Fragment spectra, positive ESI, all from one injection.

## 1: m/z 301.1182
123.0601 / 3
164.8734 / 10
168.8638 / 5
170.1042 / 3
182.0967 / 3
186.0769 / 6
198.0793 / 3
211.0906 / 5
212.1094 / 8
214.1089 / 5
226.9132 / 3
227.1168 / 14 "C14H15N2O+ loss of C2H2O3"
240.0961 / 5
240.8683 / 5
241.0937 / 16
241.1213 / 3
255.1120 / 100 "C15H15N2O2+ loss of CH2O2"
283.1026 / 8
Result: Likely formula C16H16N2O4 ([M+H]+, ion C16H17N2O4+). (p = 0.84).

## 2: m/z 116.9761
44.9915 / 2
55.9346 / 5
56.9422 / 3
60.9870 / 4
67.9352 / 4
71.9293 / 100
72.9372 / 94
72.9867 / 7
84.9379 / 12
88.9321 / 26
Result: Likely inorganic or metal-containing ion. (p = 0.80).

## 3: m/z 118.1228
42.0347 / 3
44.0500 / 50 "C2H6N+ loss of C4H10O"
45.0343 / 17 "C2H5O+ loss of C4H11N"
46.0650 / 3
58.0654 / 67 "C3H8N+ loss of C3H8O"
59.0733 / 100
67.9357 / 3
71.9287 / 5
72.0808 / 33 "C4H10N+ loss of C2H6O"
72.9365 / 10
74.0966 / 11 "C4H12N+ loss of C2H4O"
89.9365 / 3
100.1117 / 27 "C6H14N+ loss of H2O"
118.1218 / 11 "precursor"
Result: [M+H]+ of C6H15NO, probably N,N-Diethylethanolamine, CCN(CC)CCO. Class: Organonitrogen compounds. (p = 0.80).
Possible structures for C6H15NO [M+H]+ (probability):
N,N-Diethylethanolamine, CCN(CC)CCO, p=0.80
not listed, p=0.20

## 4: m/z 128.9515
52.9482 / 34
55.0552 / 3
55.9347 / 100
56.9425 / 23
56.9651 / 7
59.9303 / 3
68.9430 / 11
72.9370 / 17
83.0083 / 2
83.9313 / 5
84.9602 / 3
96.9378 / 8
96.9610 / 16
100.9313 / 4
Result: Likely inorganic or metal-containing ion. (p = 0.80).

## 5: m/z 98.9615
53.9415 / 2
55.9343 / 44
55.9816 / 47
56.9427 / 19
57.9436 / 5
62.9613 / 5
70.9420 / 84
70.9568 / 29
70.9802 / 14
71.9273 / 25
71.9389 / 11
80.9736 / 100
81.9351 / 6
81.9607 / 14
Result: Likely inorganic or metal-containing ion. (p = 0.80).

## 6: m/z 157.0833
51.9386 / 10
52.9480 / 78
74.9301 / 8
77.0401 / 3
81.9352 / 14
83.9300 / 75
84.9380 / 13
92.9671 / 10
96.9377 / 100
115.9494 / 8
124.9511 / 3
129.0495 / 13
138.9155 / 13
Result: Likely inorganic or metal-containing ion. (p = 0.80).

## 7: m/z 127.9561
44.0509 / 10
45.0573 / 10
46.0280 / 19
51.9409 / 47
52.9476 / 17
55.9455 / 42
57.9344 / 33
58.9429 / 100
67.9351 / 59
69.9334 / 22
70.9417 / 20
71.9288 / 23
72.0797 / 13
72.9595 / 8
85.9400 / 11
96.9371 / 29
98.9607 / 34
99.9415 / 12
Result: Likely inorganic or metal-containing ion. (p = 0.80).

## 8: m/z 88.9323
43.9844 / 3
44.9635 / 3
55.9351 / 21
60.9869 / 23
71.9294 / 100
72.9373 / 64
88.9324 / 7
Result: Likely inorganic or metal-containing ion. (p = 0.80).

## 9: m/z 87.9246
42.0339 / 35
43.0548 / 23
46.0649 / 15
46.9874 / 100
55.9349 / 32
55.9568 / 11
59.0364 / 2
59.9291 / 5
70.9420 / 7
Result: Likely inorganic or metal-containing ion. (p = 0.80).

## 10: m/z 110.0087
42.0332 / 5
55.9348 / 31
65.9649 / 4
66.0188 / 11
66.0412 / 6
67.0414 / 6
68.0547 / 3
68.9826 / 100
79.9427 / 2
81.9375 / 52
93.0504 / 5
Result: Likely inorganic or metal-containing ion. (p = 0.80).

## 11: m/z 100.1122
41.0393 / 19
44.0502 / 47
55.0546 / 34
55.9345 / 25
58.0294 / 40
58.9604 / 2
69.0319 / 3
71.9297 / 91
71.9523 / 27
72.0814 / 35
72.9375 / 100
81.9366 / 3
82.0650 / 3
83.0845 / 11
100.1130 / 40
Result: Likely formula C6H13N ([M+H]+, ion C6H14N+). Much of the strong signal is not assigned to this ion.

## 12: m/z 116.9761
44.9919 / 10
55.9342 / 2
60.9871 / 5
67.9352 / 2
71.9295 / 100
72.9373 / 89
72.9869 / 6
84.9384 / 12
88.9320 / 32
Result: Likely inorganic or metal-containing ion. (p = 0.80).

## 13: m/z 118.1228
44.0500 / 49 "C2H6N+ loss of C4H10O"
45.0340 / 27 "C2H5O+ loss of C4H11N"
46.0653 / 5 "C2H8N+ loss of C4H8O"
46.9874 / 4
58.0658 / 63 "C3H8N+ loss of C3H8O"
59.0734 / 100
67.9346 / 2
71.9296 / 8
72.0809 / 32 "C4H10N+ loss of C2H6O"
72.9362 / 7
73.9377 / 3
74.0967 / 10 "C4H12N+ loss of C2H4O"
90.0900 / 2
100.1121 / 23 "C6H14N+ loss of H2O"
118.1220 / 11 "precursor"
Result: [M+H]+ of C6H15NO, probably N,N-Diethylethanolamine, CCN(CC)CCO. Class: Organonitrogen compounds. (p = 0.80).
Possible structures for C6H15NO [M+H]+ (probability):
N,N-Diethylethanolamine, CCN(CC)CCO, p=0.80
not listed, p=0.20

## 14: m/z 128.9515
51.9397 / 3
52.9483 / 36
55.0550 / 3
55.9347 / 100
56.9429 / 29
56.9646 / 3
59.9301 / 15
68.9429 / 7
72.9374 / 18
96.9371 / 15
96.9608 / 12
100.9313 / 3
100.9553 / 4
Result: Likely inorganic or metal-containing ion. (p = 0.80).

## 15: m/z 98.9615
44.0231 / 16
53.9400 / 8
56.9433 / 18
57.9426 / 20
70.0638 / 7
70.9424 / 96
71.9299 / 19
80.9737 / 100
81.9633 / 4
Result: Likely inorganic or metal-containing ion. (p = 0.80).

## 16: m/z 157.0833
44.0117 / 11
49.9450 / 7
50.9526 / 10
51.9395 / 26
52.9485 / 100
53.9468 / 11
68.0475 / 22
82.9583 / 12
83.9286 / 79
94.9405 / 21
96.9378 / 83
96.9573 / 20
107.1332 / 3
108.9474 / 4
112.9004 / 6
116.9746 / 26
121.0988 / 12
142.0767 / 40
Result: Likely inorganic or metal-containing ion. (p = 0.80).

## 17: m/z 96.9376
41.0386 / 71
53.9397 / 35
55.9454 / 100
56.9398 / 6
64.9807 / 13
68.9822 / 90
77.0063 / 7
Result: Likely inorganic or metal-containing ion. (p = 0.80).

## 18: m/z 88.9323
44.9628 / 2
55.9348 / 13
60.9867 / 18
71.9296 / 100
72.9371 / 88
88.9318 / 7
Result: Likely inorganic or metal-containing ion. (p = 0.80).

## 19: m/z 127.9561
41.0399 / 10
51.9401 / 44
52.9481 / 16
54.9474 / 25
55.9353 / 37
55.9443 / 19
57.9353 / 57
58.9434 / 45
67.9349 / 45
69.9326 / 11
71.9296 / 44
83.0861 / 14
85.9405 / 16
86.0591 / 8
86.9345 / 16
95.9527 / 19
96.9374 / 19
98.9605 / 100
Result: Likely inorganic or metal-containing ion. (p = 0.80).

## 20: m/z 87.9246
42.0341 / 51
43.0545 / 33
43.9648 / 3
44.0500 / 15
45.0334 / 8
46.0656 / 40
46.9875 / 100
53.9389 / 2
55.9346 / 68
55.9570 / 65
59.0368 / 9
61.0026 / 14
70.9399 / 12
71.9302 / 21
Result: No formula scored well. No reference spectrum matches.

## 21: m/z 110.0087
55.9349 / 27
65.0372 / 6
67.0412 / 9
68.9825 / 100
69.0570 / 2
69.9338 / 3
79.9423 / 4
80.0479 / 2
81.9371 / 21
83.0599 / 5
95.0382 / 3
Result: Likely inorganic or metal-containing ion. (p = 0.80).

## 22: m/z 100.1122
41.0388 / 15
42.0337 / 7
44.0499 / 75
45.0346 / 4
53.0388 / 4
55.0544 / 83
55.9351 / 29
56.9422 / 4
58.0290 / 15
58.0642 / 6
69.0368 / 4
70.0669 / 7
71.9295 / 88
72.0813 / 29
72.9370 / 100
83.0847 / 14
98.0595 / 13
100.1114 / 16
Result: Likely formula C6H13N ([M+H]+, ion C6H14N+).

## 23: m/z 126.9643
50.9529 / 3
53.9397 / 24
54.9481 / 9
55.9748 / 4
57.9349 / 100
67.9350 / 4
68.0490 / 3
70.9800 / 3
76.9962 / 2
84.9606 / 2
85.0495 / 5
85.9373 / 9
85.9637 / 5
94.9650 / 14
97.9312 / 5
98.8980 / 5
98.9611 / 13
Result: Likely inorganic or metal-containing ion. (p = 0.80).

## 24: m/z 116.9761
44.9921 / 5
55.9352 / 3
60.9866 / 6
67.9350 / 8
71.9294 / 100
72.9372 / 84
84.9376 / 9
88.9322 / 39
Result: Likely inorganic or metal-containing ion. (p = 0.80).

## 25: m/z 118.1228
42.0342 / 3
44.0501 / 51 "C2H6N+ loss of C4H10O"
44.9916 / 2
45.0341 / 26 "C2H5O+ loss of C4H11N"
46.0652 / 3
58.0656 / 77 "C3H8N+ loss of C3H8O"
59.0731 / 100
67.9351 / 2
71.9285 / 6
72.0810 / 36 "C4H10N+ loss of C2H6O"
72.9366 / 12
74.0970 / 24 "C4H12N+ loss of C2H4O"
86.0947 / 2
100.1116 / 27 "C6H14N+ loss of H2O"
118.1223 / 29 "precursor"
Result: [M+H]+ of C6H15NO, probably N,N-Diethylethanolamine, CCN(CC)CCO. Class: Organonitrogen compounds. (p = 0.80).
Possible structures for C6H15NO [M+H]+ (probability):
N,N-Diethylethanolamine, CCN(CC)CCO, p=0.80
not listed, p=0.20

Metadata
Species: Homo sapiens
MS platform: 6545 Q-TOF LC/MS
Data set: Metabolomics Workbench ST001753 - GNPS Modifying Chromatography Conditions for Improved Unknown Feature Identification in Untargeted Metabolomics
